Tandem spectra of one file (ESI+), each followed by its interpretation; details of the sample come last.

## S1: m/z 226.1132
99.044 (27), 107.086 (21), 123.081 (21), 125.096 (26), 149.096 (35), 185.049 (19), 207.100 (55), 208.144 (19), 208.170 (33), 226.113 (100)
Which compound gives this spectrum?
Formula: undetermined. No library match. It comes off at 91 s.

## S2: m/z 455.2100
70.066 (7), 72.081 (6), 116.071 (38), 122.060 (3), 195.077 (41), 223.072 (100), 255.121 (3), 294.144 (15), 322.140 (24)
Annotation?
Low-mass fragments fit 116.071 C5H10NO2+, 72.081 C4H10N+, 70.066 C4H8N+. Formula: undetermined. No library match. It comes off at 92 s.

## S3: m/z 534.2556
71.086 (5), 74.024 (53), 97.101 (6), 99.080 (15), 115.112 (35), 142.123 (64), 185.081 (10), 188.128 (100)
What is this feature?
Low-mass fragments fit 97.101 C7H13+, 74.024 C2H4NO2+, 71.086 C5H11+. Ranked ion formulas (unconfirmed): C24H40NO12+ 0.47. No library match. It comes off at 96 s.

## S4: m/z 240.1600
70.066 (36, C4H8N+), 99.044 (24, C5H7O2+), 134.096 (58, C9H12N+), 162.128 (30, C11H16N+ (C2H6O3 lost)), 177.139 (31), 180.138 (31, C11H18NO+ (C2H4O2 lost)), 181.050 (54), 197.129 (28), 223.145 (59), 240.160 (100, C13H22NO3+ precursor)
What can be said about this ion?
Ion formula probably C13H22NO3+. A better scan would help confirm this. It comes off at 97 s.

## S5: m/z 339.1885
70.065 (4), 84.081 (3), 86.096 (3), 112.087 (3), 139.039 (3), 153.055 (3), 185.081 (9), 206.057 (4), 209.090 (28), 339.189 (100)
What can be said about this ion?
Low-mass fragments fit 86.096 C5H12N+, 84.081 C5H10N+, 70.065 C4H8N+. Formula: undetermined. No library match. It comes off at 101 s.

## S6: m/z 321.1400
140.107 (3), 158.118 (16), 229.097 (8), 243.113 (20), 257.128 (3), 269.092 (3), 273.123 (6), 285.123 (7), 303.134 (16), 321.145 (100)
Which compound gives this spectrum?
Formula: undetermined. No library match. It comes off at 101 s.

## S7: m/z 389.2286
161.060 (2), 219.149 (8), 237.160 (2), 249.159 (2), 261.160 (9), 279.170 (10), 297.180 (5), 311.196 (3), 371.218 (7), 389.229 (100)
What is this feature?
Neutral losses: H2O to 371.218. Formula: undetermined. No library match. It comes off at 102 s.

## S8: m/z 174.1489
69.070 (20, C5H9+), 72.081 (54, C4H10N+), 74.060 (18, C3H8NO+), 86.097 (19, C5H12N+ (C4H8O2 lost)), 90.055 (24, C3H8NO2+ (C6H12 lost)), 97.065 (22, C6H9O+ (C3H11NO lost)), 104.107 (36, C5H14NO+ (C4H6O lost)), 156.102 (43), 156.138 (100, C9H18NO+ (H2O lost)), 174.149 (40, C9H20NO2+ precursor)
Annotation?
Likely formula C9H19NO2 ([M+H]+, ion C9H20NO2+). It comes off at 104 s.
Ranked candidates for C9H19NO2 [M+H]+: 11% 9-aminononanoic acid, NCCCCCCCCC(=O)O; 89% none of these

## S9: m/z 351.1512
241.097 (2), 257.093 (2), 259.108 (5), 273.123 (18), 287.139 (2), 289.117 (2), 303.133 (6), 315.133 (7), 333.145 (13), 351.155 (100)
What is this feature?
Formula: undetermined. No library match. It comes off at 107 s.

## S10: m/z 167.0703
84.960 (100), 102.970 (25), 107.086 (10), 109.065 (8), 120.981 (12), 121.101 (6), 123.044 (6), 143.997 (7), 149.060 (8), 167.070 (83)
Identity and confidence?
Likely formula C9H10O3 ([M+H]+, ion C9H11O3+). Much of the strong signal is not assigned to this ion. It comes off at 109 s.

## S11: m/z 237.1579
71.050 (4, C4H7O+), 95.086 (4, C7H11+), 99.044 (9, C5H7O2+), 109.065 (4, C7H9O+), 111.092 (23, C6H11N2+), 121.065 (3, C8H9O+), 136.112 (5, C9H14N+), 183.138 (4, C11H19O2+ (H3N2Na lost)), 220.134 (5), 237.158 (100, C11H22N2NaO2+ precursor)
Annotation?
Likely formula C11H22N2O2 ([M+Na]+, ion C11H22N2NaO2+). Likely class: Carboxylic acids and derivatives. Another ion of the same compound would help confirm this. It comes off at 113 s.

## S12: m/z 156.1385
56.965 (44), 69.070 (88, C5H9+ (C4H9NO lost)), 86.097 (54, C5H12N+ (C4H6O lost)), 95.086 (80, C7H11+ (C2H7NO lost)), 97.065 (69, C6H9O+ (C3H9N lost)), 111.081 (67, C7H11O+ (C2H7N lost)), 112.112 (62, C7H14N+ (C2H4O lost)), 128.143 (100, C8H18N+ (CO lost)), 139.075 (45), 156.138 (45, C9H18NO+ precursor)
Which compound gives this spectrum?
Likely formula C9H17NO ([M+H]+, ion C9H18NO+). It comes off at 114 s.

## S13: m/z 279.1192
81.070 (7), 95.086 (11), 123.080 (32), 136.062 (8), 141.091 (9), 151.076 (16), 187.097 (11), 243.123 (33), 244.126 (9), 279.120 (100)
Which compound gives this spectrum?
Low-mass fragments fit 95.086 C7H11+, 81.070 C6H9+. Formula: undetermined. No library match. It comes off at 118 s.

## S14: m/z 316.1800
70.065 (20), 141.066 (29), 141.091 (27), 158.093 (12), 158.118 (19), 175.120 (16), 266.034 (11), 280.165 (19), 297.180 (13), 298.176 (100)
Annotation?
Low-mass fragments fit 70.065 C4H8N+. Often a marker: 70.065 (proline immonium); isomers are possible. Formula: undetermined. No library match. It comes off at 119 s.

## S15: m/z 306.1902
84.081 (100, C5H10N+), 125.096 (18), 126.091 (46, C7H12NO+), 137.060 (19, C8H9O2+), 149.096 (18, C10H13O+), 207.138 (46, C13H19O2+ (CH9NO4 lost)), 225.149 (34, C13H21O3+ (CH7NO3 lost)), 243.054 (28), 243.159 (25, C13H23O4+ (CH5NO2 lost)), 306.190 (53, C14H28NO6+ precursor)
What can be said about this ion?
Ion formula probably C14H28NO6+. Another ion of the same compound would help confirm this. It comes off at 122 s.

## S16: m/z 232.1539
83.086 (21, C6H11+), 111.092 (100), 121.065 (90, C8H9O+), 144.081 (21, C10H10N+ (CH12O4 lost)), 151.112 (20, C10H15O+ (CH7NO3 lost)), 179.107 (37, C11H15O2+ (2 H2O + NH3 lost)), 197.117 (28, C11H17O3+ (H2O + NH3 lost)), 215.083 (15), 215.128 (16, C11H19O4+ (NH3 lost)), 232.153 (56, C11H22NO4+ precursor)
Annotation?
Ion formula probably C11H22NO4+. It comes off at 124 s.

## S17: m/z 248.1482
72.045 (11, C3H6NO+), 83.086 (7, C6H11+), 116.034 (6, C4H6NO3+), 118.086 (100, C5H12NO2+), 148.112 (7, C10H14N+), 175.097 (6, C8H15O4+ (C3H7NO lost)), 184.097 (8, C9H14NO3+ (C2H8O2 lost)), 186.149 (7, C10H20NO2+ (CH2O3 lost)), 202.107 (12, C9H16NO4+ (C2H6O lost)), 230.139 (11, C11H20NO4+ (H2O lost))
Best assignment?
[M+H]+ of C11H21NO5, probably CCOC(=O)CCNC(=O)C(O)C(C)(C)CO. Likely class: Carboxylic acids and derivatives. It comes off at 129 s.
Ranked candidates for C11H21NO5 [M+H]+: 71% CCOC(=O)CCNC(=O)C(O)C(C)(C)CO; 29% none of these

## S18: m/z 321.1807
111.081 (13, C7H11O+), 136.076 (26, C8H10NO+), 150.055 (15, C8H8NO2+), 164.071 (23, C9H10NO2+), 182.081 (14, C9H12NO3+), 197.107 (29), 239.118 (14, C15H15N2O+ (C2H10O3 lost)), 257.128 (24, C15H17N2O2+ (C2H8O2 lost)), 275.139 (100, C15H19N2O3+ (C2H6O lost)), 321.180 (94, C17H25N2O4+ precursor)
What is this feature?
Ion formula probably C17H25N2O4+. It comes off at 131 s.
Ranked candidates for C17H24N2O4 [M+H]+: 15% CCOC(=O)C(C#N)=CC1=C(N2CCOCC2)C(C)(C)OCC1; 6% CCOC(=O)C(C#N)=CC1=C(N2CCOCC2)CC(C)(C)OC1; 79% none of these

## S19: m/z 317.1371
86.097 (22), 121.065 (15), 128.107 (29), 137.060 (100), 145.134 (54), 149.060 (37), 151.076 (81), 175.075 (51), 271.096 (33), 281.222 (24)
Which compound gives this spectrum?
Neutral losses: C2H6O to 271.096. Low-mass fragments fit 86.097 C5H12N+. Often a marker: 86.097 (leucine or isoleucine immonium); isomers are possible. Ranked ion formulas (unconfirmed): C12H22N4O4P+ 0.33. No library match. It comes off at 134 s.

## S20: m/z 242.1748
95.049 (8, C6H7O+), 99.044 (9, C5H7O2+), 119.086 (11, C9H11+), 123.081 (9), 128.071 (100, C6H10NO2+), 161.096 (10, C11H13O+ (C2H11NO2 lost)), 165.091 (10, C10H13O2+ (C3H11NO lost)), 179.107 (16, C11H15O2+ (C2H9NO lost)), 207.102 (7), 242.175 (11, C13H24NO3+ precursor)
Best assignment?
Ion formula probably C13H24NO3+. It comes off at 136 s.

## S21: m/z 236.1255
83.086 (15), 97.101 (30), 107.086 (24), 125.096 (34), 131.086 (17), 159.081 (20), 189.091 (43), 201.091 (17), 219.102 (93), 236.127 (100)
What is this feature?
Ion formula C11H19NNaO3+; adduct and structure open. Another ion of the same compound would help confirm this. It comes off at 139 s.

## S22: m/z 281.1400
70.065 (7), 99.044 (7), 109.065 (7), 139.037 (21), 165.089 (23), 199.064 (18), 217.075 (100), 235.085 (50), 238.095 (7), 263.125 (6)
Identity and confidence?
Low-mass fragments fit 70.065 C4H8N+. Ranked ion formulas (unconfirmed): C16H17N4O+ 0.23. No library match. It comes off at 140 s.

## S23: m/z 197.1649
95.060 (33, C5H7N2+), 107.086 (9, C8H11+ (C3H10N2O lost)), 109.065 (10, C7H9O+ (C4H12N2 lost)), 133.101 (12), 135.117 (10), 137.060 (14), 151.039 (11), 179.107 (22), 179.154 (100, C11H19N2+ (H2O lost)), 197.165 (40, C11H21N2O+ precursor)
Annotation?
Likely formula C11H20N2O ([M+H]+, ion C11H21N2O+). It comes off at 141 s.

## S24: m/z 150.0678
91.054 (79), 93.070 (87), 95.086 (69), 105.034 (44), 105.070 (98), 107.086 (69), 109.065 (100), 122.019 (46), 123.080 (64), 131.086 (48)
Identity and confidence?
Low-mass fragments fit 105.070 C8H9+, 93.070 C7H9+, 91.054 C7H7+. Often a marker: 91.054 (benzyl or tropylium); isomers are possible. Formula: undetermined. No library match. It comes off at 142 s.

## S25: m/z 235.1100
105.070 (4, C8H9+), 107.086 (4, C8H11+), 147.092 (11, C9H11N2+ (C3H4O3 lost)), 175.075 (5, C11H11O2+ (CH4N2O lost)), 189.103 (11, C11H13N2O+ (CH2O2 lost)), 191.082 (53, C10H11N2O2+ (C2H4O lost)), 199.112 (4), 217.098 (70, C12H13N2O2+ (H2O lost)), 218.129 (9), 235.108 (100, C12H15N2O3+ precursor)
What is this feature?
Likely formula C12H14N2O3 ([M+H]+, ion C12H15N2O3+). It comes off at 146 s.

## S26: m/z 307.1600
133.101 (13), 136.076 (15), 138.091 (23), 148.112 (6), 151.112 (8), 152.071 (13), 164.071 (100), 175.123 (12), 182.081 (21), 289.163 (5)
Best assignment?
Low-mass fragments fit 148.112 C10H14N+. Formula: undetermined. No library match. It comes off at 156 s.

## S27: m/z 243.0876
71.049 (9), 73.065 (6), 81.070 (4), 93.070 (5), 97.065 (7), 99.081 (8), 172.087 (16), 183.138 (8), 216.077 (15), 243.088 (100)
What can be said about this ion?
Tentatively lumichrome, Cc1cc2nc3[nH]c(=O)[nH]c(=O)c3nc2cc1C (C12H10N4O2, [M+H]+). It comes off at 164 s.

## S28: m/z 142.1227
55.055 (12, C4H7+ (C4H9NO lost)), 57.070 (10, C4H9+ (C4H7NO lost)), 79.018 (16), 81.070 (7, C6H9+ (C2H7NO lost)), 83.086 (7, C6H11+ (C2H5NO lost)), 85.065 (6, C5H9O+ (C3H7N lost)), 88.023 (9), 95.086 (8, C7H11+ (CH5NO lost)), 97.101 (14, C7H13+ (CH3NO lost)), 142.123 (100, C8H16NO+ precursor)
Best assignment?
Ion formula probably C8H16NO+. It comes off at 167 s.

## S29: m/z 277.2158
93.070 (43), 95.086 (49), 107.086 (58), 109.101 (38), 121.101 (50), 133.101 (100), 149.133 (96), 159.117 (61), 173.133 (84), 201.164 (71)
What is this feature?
Low-mass fragments fit 173.133 C13H17+, 159.117 C12H15+, 149.133 C11H17+, 109.101 C8H13+, 107.086 C8H11+, 95.086 C7H11+, 93.070 C7H9+. Formula: undetermined. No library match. It comes off at 169 s.

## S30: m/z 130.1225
57.070 (10, C4H9+ (C3H7NO lost)), 74.060 (14, C3H8NO+ (C4H8 lost)), 85.101 (5, C6H13+ (CH3NO lost)), 87.004 (34), 88.076 (34, C4H10NO+ (C3H6 lost)), 91.054 (4), 96.009 (5), 103.054 (5), 113.964 (10), 130.123 (100, C7H16NO+ precursor)
What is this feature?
Likely formula C7H15NO ([M+H]+, ion C7H16NO+). It comes off at 171 s.
Ranked candidates for C7H15NO [M+H]+: 45% Heptanamide, CCCCCCC(N)=O; 55% none of these

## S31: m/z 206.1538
99.044 (4), 119.049 (3, C8H7O+ (C5H13N lost)), 147.044 (3), 147.117 (3), 149.096 (5, C10H13O+ (C3H7N lost)), 150.091 (4, C9H12NO+ (C4H8 lost)), 161.012 (4), 179.070 (4), 188.107 (6), 206.154 (100, C13H20NO+ precursor)
What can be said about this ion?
Likely formula C13H19NO ([M+H]+, ion C13H20NO+). It comes off at 180 s.

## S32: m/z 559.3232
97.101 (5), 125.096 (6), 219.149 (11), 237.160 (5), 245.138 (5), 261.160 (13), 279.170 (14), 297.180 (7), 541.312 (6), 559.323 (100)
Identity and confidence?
Neutral losses: H2O to 541.312. Low-mass fragments fit 97.101 C7H13+. Ranked ion formulas (unconfirmed): C27H47N2O10+ 0.43. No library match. It comes off at 184 s.

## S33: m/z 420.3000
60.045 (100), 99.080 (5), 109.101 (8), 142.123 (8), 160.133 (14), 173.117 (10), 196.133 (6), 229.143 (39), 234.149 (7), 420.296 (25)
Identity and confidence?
Low-mass fragments fit 109.101 C8H13+, 60.045 C2H6NO+. Formula: undetermined. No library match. It comes off at 184 s.

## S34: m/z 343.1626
59.050 (59, C3H7O+), 81.070 (9, C6H9+), 95.086 (8, C7H11+), 99.044 (9, C5H7O2+), 109.065 (10, C7H9O+), 125.096 (10), 137.060 (11, C8H9O2+), 181.050 (100, C9H9O4+), 289.179 (9), 343.163 (74, C17H24N2NaO4+ precursor)
Best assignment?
Likely formula C17H24N2O4 ([M+Na]+, ion C17H24N2NaO4+). Another ion of the same compound would help confirm this. It comes off at 187 s.

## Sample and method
Organism or sample type: Homo sapiens
MS platform: Q Exactive
Preparation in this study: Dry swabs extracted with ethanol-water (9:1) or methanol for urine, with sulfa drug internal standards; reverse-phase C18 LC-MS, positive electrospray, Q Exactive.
Extract: ethanol-water (9:1)
Method: C18 positive ESI, Q Exactive
Clinical group: healthy
Material: feces
Title: Amerindians UrbanizationGradient
